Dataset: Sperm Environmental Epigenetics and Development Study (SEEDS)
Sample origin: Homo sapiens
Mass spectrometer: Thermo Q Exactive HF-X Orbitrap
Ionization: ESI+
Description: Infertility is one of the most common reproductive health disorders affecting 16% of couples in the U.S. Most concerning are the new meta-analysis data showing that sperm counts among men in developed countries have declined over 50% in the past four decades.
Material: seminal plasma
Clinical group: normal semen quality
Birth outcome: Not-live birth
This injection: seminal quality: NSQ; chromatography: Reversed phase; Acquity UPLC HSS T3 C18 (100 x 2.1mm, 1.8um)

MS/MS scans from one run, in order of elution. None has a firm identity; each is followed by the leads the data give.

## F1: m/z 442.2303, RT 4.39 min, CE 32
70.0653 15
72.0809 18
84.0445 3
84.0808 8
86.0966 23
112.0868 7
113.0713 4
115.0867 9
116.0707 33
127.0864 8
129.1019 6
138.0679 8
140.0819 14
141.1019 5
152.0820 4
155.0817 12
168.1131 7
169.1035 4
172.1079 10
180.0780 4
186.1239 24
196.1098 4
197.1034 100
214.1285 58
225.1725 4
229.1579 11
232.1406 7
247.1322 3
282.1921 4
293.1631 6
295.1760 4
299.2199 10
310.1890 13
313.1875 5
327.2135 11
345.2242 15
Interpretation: Best ion formula, uncertain: C19H32N5O7+. This ion alone may not settle the call. The spectrum may be mixed.
Assigned peaks: 70.0653 = C4H8N+ | 72.0809 = C4H10N+ | 84.0808 = C5H10N+ | 86.0966 = C5H12N+ | 112.0868 = C5H10N3+ | 115.0867 = C5H11N2O+ | 116.0707 = C5H10NO2+ | 127.0864 = C6H11N2O+ | 129.1019 = C6H13N2O+ | 140.0819 = C6H10N3O+ | 141.1019 = C7H13N2O+ | 152.0820 = C7H10N3O+ | 155.0817 = C7H11N2O2+ | 168.1131 = C8H14N3O+ | 172.1079 = C7H14N3O2+ | 186.1239 = C8H16N3O2+ | 197.1034 = C8H13N4O2+ | 232.1406 = C8H18N5O3+ | 310.1890 = C16H26N2O4+• | 313.1875 = C14H25N4O4+ (C5H7NO3 lost)

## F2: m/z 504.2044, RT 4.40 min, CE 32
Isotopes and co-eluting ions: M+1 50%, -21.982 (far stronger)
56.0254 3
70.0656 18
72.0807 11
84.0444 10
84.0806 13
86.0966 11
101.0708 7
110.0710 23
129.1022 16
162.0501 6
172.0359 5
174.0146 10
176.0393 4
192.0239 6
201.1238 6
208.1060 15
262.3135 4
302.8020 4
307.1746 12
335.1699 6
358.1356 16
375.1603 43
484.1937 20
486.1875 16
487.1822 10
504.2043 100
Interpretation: Low-mass fragments fit 129.1022 C6H13N2O+, 110.0710 C5H8N3+, 101.0708 C4H9N2O+, 86.0966 C5H12N+, 84.0806 C5H10N+, 84.0444 C4H6NO+, 72.0807 C4H10N+, 70.0656 C4H8N+.

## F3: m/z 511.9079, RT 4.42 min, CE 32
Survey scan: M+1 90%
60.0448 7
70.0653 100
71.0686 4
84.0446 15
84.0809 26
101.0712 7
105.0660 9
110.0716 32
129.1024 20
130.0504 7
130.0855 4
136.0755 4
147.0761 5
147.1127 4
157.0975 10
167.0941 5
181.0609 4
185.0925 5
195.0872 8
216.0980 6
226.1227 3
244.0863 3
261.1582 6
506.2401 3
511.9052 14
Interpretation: Low-mass fragments fit 157.0975 C7H13N2O2+, 130.0504 C5H8NO3+, 129.1024 C6H13N2O+, 110.0716 C5H8N3+, 105.0660 C3H9N2O2+, 101.0712 C4H9N2O+, 84.0809 C5H10N+, 84.0446 C4H6NO+, 70.0653 C4H8N+, 60.0448 C2H6NO+.

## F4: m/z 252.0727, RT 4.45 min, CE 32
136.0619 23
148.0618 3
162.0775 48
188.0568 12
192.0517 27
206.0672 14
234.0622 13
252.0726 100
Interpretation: Likely 2-(9H-purin-6-ylamino)butanedioic acid, O=C(O)CC(Nc1ncnc2[nH]cnc12)C(=O)O (C9H9N5O4, [M+H]+). Likely class: Carboxylic acids and derivatives. The spectrum may be mixed.
Possible structures for C9H9N5O4 [M+H]+ (probability): 2-(9H-purin-6-ylamino)butanedioic acid, O=C(O)CC(Nc1ncnc2[nH]cnc12)C(=O)O: 71% | none of these: 29%
Assigned peaks: 136.0619 = C5H6N5+ protonated adenine | 148.0618 = C6H6N5+ (C3H4O4 lost) | 162.0775 = C7H8N5+ (C2H2O4 lost) | 188.0568 = C8H6N5O+ (CH2O2 + H2O lost) | 192.0517 = C7H6N5O2+ (C2H4O2 lost) | 206.0672 = C8H8N5O2+ (CH2O2 lost) | 234.0622 = C9H8N5O3+ (H2O lost) | 252.0726 = C9H10N5O4+ precursor

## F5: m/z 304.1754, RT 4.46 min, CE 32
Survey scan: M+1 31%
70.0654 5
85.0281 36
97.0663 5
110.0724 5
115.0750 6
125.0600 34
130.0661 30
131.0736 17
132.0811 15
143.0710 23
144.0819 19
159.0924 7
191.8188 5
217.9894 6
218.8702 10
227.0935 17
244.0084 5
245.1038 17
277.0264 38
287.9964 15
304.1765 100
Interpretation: The ion is C14H26NO6+. This scan alone may not settle the call.
Assigned peaks: 70.0654 = C4H8N+ | 85.0281 = C4H5O2+ | 115.0750 = C6H11O2+ (C8H15NO4 lost) | 125.0600 = C7H9O2+ (C7H17NO4 lost) | 130.0661 = C9H8N+ (C5H18O6 lost) | 131.0736 = C9H9N+• | 132.0811 = C9H10N+ (C5H16O6 lost) | 143.0710 = C7H11O3+ (C7H15NO3 lost) | 304.1765 = C14H26NO6+ precursor

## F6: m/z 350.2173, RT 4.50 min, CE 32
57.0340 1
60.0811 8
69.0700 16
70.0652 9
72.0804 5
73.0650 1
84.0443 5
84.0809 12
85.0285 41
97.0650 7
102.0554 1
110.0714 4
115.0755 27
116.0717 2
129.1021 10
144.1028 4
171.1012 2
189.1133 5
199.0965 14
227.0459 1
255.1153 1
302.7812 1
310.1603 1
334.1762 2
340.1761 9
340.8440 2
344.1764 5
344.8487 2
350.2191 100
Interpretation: Tentative formulas, best first: C16H32NO7+ (60% of fragment height). Assuming C16H32NO7+: assigned ions: 171.1012 C9H15O3+, 115.0755 C6H11O2+, 97.0650 C6H9O+, 85.0285 C4H5O2+, 69.0700 C5H9+. The spectrum may be mixed.

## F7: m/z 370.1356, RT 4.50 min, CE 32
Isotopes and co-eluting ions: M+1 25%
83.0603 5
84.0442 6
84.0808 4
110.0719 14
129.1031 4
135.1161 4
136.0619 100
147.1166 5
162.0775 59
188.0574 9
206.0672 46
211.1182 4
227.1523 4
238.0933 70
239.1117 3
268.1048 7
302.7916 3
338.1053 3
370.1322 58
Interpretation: Mass differences fit C5H8O4 to 238.0933. Tentative formulas, best first: C14H20N5O7+ (86% of fragment height). The first would be C14H19N5O7 as [M+H]+. Assuming C14H20N5O7+: assigned ions: 268.1048 C10H14N5O4+, 238.0933 C9H12N5O3+, 206.0672 C8H8N5O2+, 188.0574 C8H6N5O+, 162.0775 C7H8N5+, 147.1166 C11H15+, 136.0619 C5H6N5+, 135.1161 C10H15+, 110.0719 C5H8N3+, 84.0808 C5H10N+, 84.0442 C4H6NO+, 83.0603 C4H7N2+.

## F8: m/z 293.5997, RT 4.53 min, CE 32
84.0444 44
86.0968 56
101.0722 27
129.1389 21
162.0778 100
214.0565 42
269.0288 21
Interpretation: Low-mass fragments fit 86.0968 C5H12N+, 84.0444 C4H6NO+.

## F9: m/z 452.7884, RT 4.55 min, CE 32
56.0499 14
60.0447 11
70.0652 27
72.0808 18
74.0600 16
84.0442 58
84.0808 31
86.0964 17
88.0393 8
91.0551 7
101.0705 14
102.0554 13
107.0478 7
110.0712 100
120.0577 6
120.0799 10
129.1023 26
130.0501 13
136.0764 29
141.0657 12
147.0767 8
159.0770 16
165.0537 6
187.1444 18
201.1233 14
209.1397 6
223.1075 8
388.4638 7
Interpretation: Low-mass fragments fit 159.0770 C6H11N2O3+, 147.0767 C5H11N2O3+, 141.0657 C6H9N2O2+, 136.0764 C8H10NO+, 130.0501 C5H8NO3+, 129.1023 C6H13N2O+, 110.0712 C5H8N3+, 102.0554 C4H8NO2+, 101.0705 C4H9N2O+, 88.0393 C3H6NO2+, 86.0964 C5H12N+, 84.0808 C5H10N+, 84.0442 C4H6NO+, 74.0600 C3H8NO+, 72.0808 C4H10N+, 70.0652 C4H8N+, 60.0447 C2H6NO+, 56.0499 C3H6N+. The spectrum may be mixed.

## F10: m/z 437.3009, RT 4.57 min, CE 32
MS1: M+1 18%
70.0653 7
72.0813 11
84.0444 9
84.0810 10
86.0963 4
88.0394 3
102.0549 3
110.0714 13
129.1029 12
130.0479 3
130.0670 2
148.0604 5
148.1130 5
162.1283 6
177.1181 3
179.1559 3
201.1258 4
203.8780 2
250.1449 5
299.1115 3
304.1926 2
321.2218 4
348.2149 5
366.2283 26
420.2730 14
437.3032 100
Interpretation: Low-mass fragments fit 162.1283 C11H16N+, 148.0604 C5H10NO4+, 129.1029 C6H13N2O+, 110.0714 C5H8N3+, 102.0549 C4H8NO2+, 88.0394 C3H6NO2+, 86.0963 C5H12N+, 84.0810 C5H10N+, 84.0444 C4H6NO+, 72.0813 C4H10N+, 70.0653 C4H8N+.

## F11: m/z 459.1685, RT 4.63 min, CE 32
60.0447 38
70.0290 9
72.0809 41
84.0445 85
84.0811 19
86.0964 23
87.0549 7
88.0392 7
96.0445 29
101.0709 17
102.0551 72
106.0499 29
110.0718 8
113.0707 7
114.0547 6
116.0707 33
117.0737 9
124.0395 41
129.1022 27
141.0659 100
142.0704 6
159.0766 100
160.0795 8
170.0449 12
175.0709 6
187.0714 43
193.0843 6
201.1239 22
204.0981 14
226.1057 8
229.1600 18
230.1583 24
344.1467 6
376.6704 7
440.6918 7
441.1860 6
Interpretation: Low-mass fragments fit 170.0449 C7H8NO4+, 159.0766 C6H11N2O3+, 141.0659 C6H9N2O2+, 129.1022 C6H13N2O+, 124.0395 C6H6NO2+, 116.0707 C5H10NO2+, 114.0547 C5H8NO2+, 113.0707 C5H9N2O+, 106.0499 C3H8NO3+, 102.0551 C4H8NO2+, 101.0709 C4H9N2O+, 96.0445 C5H6NO+, 88.0392 C3H6NO2+, 87.0549 C3H7N2O+, 86.0964 C5H12N+, 84.0811 C5H10N+, 84.0445 C4H6NO+, 72.0809 C4H10N+, 70.0290 C3H4NO+, 60.0447 C2H6NO+. The spectrum may be mixed.

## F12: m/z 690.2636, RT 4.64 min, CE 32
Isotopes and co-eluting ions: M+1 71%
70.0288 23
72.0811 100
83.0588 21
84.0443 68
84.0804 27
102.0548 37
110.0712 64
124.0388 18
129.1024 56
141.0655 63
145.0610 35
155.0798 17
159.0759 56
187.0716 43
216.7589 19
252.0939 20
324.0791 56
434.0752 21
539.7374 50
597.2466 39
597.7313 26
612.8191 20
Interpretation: Low-mass fragments fit 145.0610 C5H9N2O3+, 141.0655 C6H9N2O2+, 129.1024 C6H13N2O+, 110.0712 C5H8N3+, 102.0548 C4H8NO2+, 84.0804 C5H10N+, 84.0443 C4H6NO+, 72.0811 C4H10N+, 70.0288 C3H4NO+. Tentative formulas, best first: C34H41N3NaO11+ (74% of fragment height).

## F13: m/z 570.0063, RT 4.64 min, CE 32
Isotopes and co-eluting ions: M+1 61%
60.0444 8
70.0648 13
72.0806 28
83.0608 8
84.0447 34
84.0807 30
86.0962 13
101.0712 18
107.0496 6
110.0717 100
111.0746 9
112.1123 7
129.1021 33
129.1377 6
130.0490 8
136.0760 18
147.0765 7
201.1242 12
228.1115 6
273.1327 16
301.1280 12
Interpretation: Low-mass fragments fit 147.0765 C5H11N2O3+, 136.0760 C8H10NO+, 129.1021 C6H13N2O+, 112.1123 C7H14N+, 110.0717 C5H8N3+, 107.0496 C7H7O+, 101.0712 C4H9N2O+, 86.0962 C5H12N+, 84.0807 C5H10N+, 84.0447 C4H6NO+, 83.0608 C4H7N2+, 72.0806 C4H10N+, 70.0648 C4H8N+, 60.0444 C2H6NO+.

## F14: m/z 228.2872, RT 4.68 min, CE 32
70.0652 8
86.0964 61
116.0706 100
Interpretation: No annotation. The spectrum may be mixed.

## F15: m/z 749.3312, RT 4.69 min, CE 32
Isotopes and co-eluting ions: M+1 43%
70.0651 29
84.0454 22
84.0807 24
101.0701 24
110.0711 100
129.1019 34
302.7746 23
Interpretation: Low-mass fragments fit 129.1019 C6H13N2O+, 110.0711 C5H8N3+, 84.0807 C5H10N+, 70.0651 C4H8N+.

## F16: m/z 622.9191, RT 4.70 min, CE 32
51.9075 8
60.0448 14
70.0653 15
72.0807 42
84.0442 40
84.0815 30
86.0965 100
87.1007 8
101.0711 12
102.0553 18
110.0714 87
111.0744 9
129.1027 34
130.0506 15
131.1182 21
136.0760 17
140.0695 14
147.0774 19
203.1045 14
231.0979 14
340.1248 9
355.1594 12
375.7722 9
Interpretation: Low-mass fragments fit 136.0760 C8H10NO+, 131.1182 C6H15N2O+, 129.1027 C6H13N2O+, 110.0714 C5H8N3+, 102.0553 C4H8NO2+, 101.0711 C4H9N2O+, 86.0965 C5H12N+, 84.0442 C4H6NO+, 72.0807 C4H10N+, 70.0653 C4H8N+, 60.0448 C2H6NO+.
